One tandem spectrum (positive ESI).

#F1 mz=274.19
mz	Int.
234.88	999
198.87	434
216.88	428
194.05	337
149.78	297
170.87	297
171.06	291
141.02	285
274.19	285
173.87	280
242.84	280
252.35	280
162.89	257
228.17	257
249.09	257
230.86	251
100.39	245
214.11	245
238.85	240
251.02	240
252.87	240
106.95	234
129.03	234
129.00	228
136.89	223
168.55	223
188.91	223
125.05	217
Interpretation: Ion formula probably C16H24N3O+. This spectrum alone may not be enough to confirm it. Observed at 256 s.

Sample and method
Study organism: Bryozoans and Tunicates
Instrument: maXis
Study design: Benthic interaction samples (mostly bryozoans and tunicates) were collected from ARMS plates in Moorea.
Preparation in this study: Extracted with ethyl acetate and methanol; UPLC-MS/MS on a Bruker maXis qTOF.
Sample metadata: method: UPLC-MS/MS qTOF maXis; extract: ethyl acetate and methanol; setting: ARMS plates, Moorea, Pacific Ocean
Study: Moorea Interactions 2014 UPLC-MS/MS qTOF Maxis
